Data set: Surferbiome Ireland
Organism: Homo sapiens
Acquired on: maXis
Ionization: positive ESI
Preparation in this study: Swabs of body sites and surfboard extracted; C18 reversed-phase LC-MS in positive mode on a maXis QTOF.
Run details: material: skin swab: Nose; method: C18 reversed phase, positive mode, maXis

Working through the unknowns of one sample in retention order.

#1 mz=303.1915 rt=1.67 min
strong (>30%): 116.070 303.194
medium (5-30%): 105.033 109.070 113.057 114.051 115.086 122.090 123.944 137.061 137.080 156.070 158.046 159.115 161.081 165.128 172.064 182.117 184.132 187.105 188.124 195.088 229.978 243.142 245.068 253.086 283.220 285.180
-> Mass differences fit H2O to 285.180. Small ions: 165.128 C11H17O+, 116.070 C5H10NO2+, 115.086 C5H11N2O+. No confident formula. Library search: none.

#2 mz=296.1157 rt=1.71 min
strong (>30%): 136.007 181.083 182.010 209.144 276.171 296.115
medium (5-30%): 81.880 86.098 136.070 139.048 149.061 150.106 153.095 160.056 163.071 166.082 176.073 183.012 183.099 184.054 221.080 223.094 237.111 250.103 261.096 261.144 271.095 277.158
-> No confident formula. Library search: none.

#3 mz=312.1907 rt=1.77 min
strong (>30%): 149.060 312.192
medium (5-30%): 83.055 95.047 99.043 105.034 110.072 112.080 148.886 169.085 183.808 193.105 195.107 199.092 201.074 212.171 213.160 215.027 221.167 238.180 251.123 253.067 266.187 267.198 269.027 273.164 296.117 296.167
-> Tentative formulas, best first: C15H26N3O4+ 0.14. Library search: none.

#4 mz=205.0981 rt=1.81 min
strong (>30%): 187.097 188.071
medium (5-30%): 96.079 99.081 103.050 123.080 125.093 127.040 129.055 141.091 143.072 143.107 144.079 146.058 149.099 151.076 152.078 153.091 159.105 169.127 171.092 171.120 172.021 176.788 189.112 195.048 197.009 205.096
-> C11H13N2O2+; most likely C11H12N2O2 as [M+H]+. No structure assigned. Much of the strong signal is not assigned to this ion.

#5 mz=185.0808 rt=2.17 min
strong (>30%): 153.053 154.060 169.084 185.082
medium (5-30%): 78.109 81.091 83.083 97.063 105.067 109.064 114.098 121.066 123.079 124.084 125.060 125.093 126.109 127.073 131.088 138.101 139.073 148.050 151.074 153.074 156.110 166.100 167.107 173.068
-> The ion is C9H13O4+. A better scan would help confirm this.

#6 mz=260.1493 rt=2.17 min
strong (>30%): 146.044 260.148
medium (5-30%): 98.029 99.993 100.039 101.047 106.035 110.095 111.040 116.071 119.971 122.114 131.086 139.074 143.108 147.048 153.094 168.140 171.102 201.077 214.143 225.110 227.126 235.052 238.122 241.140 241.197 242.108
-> Tentative composition C12H22NO5+.
Peak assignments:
  260.148 C12H22NO5+ (precursor)
  214.143 C11H20NO3+ (loss of CH2O2)
  201.077 C9H13O5+ (loss of C3H9N)
  171.102 C9H15O3+ (loss of C3H7NO2)
  146.044 C5H8NO4+
  131.086 C10H11+
  116.071 C5H10NO2+
  110.095 C7H12N+
  100.039 C4H6NO2+

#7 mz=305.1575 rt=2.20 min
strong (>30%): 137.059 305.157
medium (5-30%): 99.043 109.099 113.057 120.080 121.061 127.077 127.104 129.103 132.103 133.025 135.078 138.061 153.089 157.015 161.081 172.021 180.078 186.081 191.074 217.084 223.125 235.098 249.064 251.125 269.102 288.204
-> [M+Na]+ of C12H26O7; best candidate, uncertain: Hexaethylene glycol, OCCOCCOCCOCCOCCOCCO. This ion alone may not settle the call.
Peak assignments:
  305.157 C12H26NaO7+ (precursor)
  161.081 C7H13O4+
  153.089 C7H14NaO2+
  137.059 C8H9O2+
  113.057 C4H10NaO2+
  99.043 C5H7O2+

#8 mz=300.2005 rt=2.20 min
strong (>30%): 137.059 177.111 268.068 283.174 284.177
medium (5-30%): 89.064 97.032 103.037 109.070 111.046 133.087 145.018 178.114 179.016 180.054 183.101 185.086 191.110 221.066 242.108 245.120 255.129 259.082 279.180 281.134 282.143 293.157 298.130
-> Tentative composition C12H30NO7+. A better scan would help confirm this. Much of the strong signal is not assigned to this ion.
